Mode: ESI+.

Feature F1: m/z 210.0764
(69.070 : 3), (109.065 : 2), (113.071 : 6), (124.112 : 4), (133.101 : 2), (135.044 : 100) (C8H7O2+ loss of C2H5NO2), (136.048 : 4), (149.096 : 3), (153.139 : 16), (154.142 : 3), (181.134 : 12), (182.137 : 3), (191.107 : 2)
Identity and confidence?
Composition C10H12NO4+; not identified further. A better scan would help confirm this. Confidence 0.95. Eluted at 2.0 min.

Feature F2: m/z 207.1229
(57.034 : 3), (59.050 : 100) (C3H7O+ loss of C6H12O4), (84.960 : 4), (91.054 : 3), (95.086 : 2), (103.075 : 6) (C5H11O2+ loss of C4H8O3), (105.070 : 3), (117.091 : 3), (119.086 : 4), (131.048 : 4), (131.069 : 9), (133.099 : 3), (137.094 : 5), (147.078 : 11), (161.093 : 14), (189.087 : 8)
Best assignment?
Ion C9H19O5+, likely [M+H]+ of C9H18O5; structure open. Confidence 0.81. Eluted at 2.0 min.

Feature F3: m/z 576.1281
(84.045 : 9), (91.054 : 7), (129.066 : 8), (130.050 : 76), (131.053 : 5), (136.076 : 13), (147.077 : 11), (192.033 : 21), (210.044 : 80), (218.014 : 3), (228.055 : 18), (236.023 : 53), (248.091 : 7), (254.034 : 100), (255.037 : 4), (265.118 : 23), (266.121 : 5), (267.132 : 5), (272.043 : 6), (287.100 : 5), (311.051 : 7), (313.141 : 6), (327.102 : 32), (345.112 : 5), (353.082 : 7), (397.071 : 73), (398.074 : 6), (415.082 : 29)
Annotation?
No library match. Formula: undetermined. Fragments with one fitting formula: 147.077 C5H11N2O3+, 136.076 C8H10NO+, 130.050 C5H8NO3+, 129.066 C5H9N2O2+, 91.054 C7H7+, 84.045 C4H6NO+. Eluted at 1.6 min.

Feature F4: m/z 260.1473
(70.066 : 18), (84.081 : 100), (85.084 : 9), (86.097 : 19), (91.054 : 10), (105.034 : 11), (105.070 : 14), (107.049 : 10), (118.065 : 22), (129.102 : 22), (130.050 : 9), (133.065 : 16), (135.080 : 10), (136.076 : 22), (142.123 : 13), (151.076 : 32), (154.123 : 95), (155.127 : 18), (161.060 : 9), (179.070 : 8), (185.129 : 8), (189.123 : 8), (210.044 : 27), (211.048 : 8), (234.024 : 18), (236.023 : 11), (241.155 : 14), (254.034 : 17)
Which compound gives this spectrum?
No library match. Formula: undetermined. Fragments with one fitting formula: 129.102 C6H13N2O+, 118.065 C8H8N+, 105.070 C8H9+, 91.054 C7H7+, 86.097 C5H12N+, 84.081 C5H10N+, 70.066 C4H8N+. Possible markers: 86.097 (leucine or isoleucine immonium), 84.081 (lysine or pipecolate immonium), 70.066 (proline immonium). Eluted at 1.5 min.

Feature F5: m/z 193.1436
(57.034 : 5) (C3H5O+ loss of C6H16O3), (59.050 : 100) (C3H7O+ loss of C6H14O3), (61.011 : 5), (69.070 : 19) (C5H9+ loss of C4H12O4), (70.074 : 2), (73.065 : 3), (91.054 : 6) (C7H7+ loss of C2H14O4), (97.065 : 5) (C6H9O+ loss of C3H12O3), (115.076 : 11) (C6H11O2+ loss of C3H10O2), (117.091 : 4), (175.079 : 15), (176.082 : 3)
Which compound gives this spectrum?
Ion C9H21O4+, likely [M+H]+ of C9H20O4; structure open. Class: Organooxygen compounds. A better scan would help confirm this. Confidence 0.90. Eluted at 1.8 min.

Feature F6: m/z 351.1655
(57.034 : 5) (C3H5O+), (59.050 : 100) (C3H7O+), (72.081 : 3), (81.070 : 3), (85.029 : 10) (C4H5O2+), (87.044 : 3), (117.091 : 32) (C6H13O2+), (120.081 : 5), (141.091 : 11) (C8H13O2+), (159.029 : 48) (C6H7O5+ loss of C9H20O4), (166.087 : 4), (175.133 : 3), (177.040 : 7) (C6H9O6+ loss of C9H18O3), (193.144 : 23) (C9H21O4+ loss of C6H6O5), (217.071 : 3), (249.124 : 2)
What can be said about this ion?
Best ion formula, uncertain: C15H27O9+. Confidence 0.63. Eluted at 1.8 min.

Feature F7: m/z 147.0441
(56.965 : 7), (84.045 : 10), (84.081 : 3), (91.054 : 38) (C7H7+ loss of C2O2), (105.070 : 5), (110.031 : 3), (118.065 : 6), (119.049 : 100) (C8H7O+ loss of CO), (119.086 : 7), (120.053 : 5), (123.965 : 10), (124.015 : 6), (124.028 : 4), (128.050 : 4), (129.070 : 2), (130.050 : 9), (147.044 : 87) (C9H7O2+ (precursor))
Which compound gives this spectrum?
Composition C9H7O2+; not identified further. A better scan would help confirm this. Confidence 0.97. Eluted at 1.8 min.

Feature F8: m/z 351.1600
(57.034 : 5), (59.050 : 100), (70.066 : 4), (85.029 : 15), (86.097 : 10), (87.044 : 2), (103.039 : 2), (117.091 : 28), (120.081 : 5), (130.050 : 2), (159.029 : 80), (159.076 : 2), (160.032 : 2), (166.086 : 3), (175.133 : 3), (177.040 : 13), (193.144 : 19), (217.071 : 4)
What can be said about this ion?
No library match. Formula: undetermined. Fragments with one fitting formula: 117.091 C6H13O2+, 86.097 C5H12N+, 85.029 C4H5O2+, 59.050 C3H7O+, 57.034 C3H5O+. Eluted at 1.7 min.

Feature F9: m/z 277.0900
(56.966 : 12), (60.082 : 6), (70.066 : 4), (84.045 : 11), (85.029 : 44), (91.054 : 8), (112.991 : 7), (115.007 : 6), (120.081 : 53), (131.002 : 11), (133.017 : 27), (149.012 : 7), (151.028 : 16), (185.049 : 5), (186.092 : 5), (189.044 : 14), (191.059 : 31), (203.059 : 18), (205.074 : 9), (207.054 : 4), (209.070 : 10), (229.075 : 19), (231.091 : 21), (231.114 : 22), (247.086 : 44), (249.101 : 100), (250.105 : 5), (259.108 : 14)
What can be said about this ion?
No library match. Formula: undetermined. Fragments with one fitting formula: 91.054 C7H7+, 85.029 C4H5O2+. Possible markers: 85.029 (the acylcarnitine marker). Eluted at 1.8 min.

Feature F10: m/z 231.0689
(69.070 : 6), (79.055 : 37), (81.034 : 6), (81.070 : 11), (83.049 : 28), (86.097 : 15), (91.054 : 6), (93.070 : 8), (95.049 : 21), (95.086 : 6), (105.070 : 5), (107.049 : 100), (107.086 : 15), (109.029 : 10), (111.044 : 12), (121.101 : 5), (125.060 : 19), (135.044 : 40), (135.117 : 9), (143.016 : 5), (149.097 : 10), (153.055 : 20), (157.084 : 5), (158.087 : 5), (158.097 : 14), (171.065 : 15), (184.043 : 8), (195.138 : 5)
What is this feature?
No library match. Formula: undetermined. Fragments with one fitting formula: 153.055 C8H9O3+, 149.097 C10H13O+, 135.117 C10H15+, 125.060 C7H9O2+, 121.101 C9H13+, 111.044 C6H7O2+, 109.029 C6H5O2+, 107.086 C8H11+, 107.049 C7H7O+, 105.070 C8H9+, 95.086 C7H11+, 95.049 C6H7O+, 93.070 C7H9+, 91.054 C7H7+, 83.049 C5H7O+, 81.070 C6H9+, 81.034 C5H5O+, 79.055 C6H7+, 69.070 C5H9+. Eluted at 2.0 min.

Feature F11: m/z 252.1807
(59.050 : 16) (C3H7O+ loss of C8H19NO4), (69.070 : 5) (C5H9+ loss of C6H17NO5), (81.070 : 5) (C6H9+ loss of C5H17NO5), (84.045 : 14) (C4H6NO+ loss of C7H20O4), (91.054 : 6) (C7H7+ loss of C4H19NO5), (93.070 : 4) (C7H9+ loss of C4H17NO5), (95.049 : 4) (C6H7O+ loss of C5H19NO4), (102.055 : 4), (105.034 : 100) (C7H5O+ loss of C4H21NO4), (105.070 : 6) (C8H9+ loss of C3H17NO5), (109.065 : 4) (C7H9O+ loss of C4H17NO4), (117.091 : 5) (C6H13O2+ loss of C5H13NO3), (119.086 : 4) (C9H11+ loss of C2H15NO5), (121.065 : 5) (C8H9O+ loss of C3H17NO4), (130.050 : 12) (C5H8NO3+ loss of C6H18O2), (131.070 : 13) (C6H11O3+ loss of C5H15NO2), (133.101 : 4) (C10H13+ loss of CH13NO5), (139.035 : 5), (145.029 : 11), (177.055 : 31), (185.049 : 7), (187.112 : 4), (203.059 : 11), (209.118 : 6), (217.104 : 5), (217.126 : 4), (229.038 : 7), (235.133 : 6)
Identity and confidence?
Best ion formula, uncertain: C11H26NO5+. Confidence 0.53. Eluted at 1.9 min.

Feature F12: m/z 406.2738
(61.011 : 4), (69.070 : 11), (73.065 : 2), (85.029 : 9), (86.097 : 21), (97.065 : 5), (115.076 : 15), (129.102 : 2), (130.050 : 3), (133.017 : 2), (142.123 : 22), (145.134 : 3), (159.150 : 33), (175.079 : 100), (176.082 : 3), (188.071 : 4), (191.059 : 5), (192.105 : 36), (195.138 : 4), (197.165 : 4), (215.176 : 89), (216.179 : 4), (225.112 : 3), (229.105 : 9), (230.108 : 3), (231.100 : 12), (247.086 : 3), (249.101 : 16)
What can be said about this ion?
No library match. Formula candidates: C19H40N3O4S+ (83% of fragment height). Fragments with one fitting formula: 159.150 C8H19N2O+, 142.123 C8H16NO+, 115.076 C6H11O2+, 86.097 C5H12N+, 85.029 C4H5O2+, 69.070 C5H9+. Possible markers: 86.097 (leucine or isoleucine immonium). Eluted at 1.8 min.

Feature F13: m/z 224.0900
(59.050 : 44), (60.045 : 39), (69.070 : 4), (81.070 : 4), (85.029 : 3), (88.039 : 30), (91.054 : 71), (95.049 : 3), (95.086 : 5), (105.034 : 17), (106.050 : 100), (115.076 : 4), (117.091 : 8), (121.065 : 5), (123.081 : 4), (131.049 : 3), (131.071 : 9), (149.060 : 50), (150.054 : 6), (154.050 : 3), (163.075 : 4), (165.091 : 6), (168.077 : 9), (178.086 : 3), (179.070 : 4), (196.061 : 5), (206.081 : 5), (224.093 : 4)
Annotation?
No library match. Formula: undetermined. Fragments with one fitting formula: 131.071 C6H11O3+, 121.065 C8H9O+, 117.091 C6H13O2+, 106.050 C3H8NO3+, 91.054 C7H7+, 88.039 C3H6NO2+, 60.045 C2H6NO+, 59.050 C3H7O+. Possible markers: 91.054 (benzyl or tropylium). Eluted at 1.5 min.

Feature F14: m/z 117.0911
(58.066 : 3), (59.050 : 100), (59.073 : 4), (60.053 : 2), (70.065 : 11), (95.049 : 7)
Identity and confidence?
The ion at 59.050 would be the monomer if this is a proton-bound dimer. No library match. Formula: undetermined. Fragments with one fitting formula: 70.065 C4H8N+, 59.050 C3H7O+. Eluted at 1.9 min.

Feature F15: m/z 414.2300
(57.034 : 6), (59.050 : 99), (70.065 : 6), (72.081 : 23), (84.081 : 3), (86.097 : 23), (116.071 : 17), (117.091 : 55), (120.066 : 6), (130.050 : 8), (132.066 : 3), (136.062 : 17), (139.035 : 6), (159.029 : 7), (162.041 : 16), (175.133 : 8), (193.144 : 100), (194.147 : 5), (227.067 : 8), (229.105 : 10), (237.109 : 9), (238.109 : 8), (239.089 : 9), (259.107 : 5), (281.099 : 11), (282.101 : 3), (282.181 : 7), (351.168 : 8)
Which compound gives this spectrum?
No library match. Formula: undetermined. Fragments with one fitting formula: 162.041 C6H4N5O+, 136.062 C5H6N5+, 130.050 C5H8NO3+, 120.066 C4H10NO3+, 117.091 C6H13O2+, 116.071 C5H10NO2+, 86.097 C5H12N+, 72.081 C4H10N+, 70.065 C4H8N+, 59.050 C3H7O+, 57.034 C3H5O+. Possible markers: 136.062 (protonated adenine), 86.097 (leucine or isoleucine immonium). Eluted at 1.8 min.

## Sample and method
Organism: Homo sapiens
Mass spectrometer: Q Exactive
This injection: material: urine; method: C18 positive ESI, Q Exactive; clinical group: healthy; extract: methanol
Dataset: Amerindians UrbanizationGradient
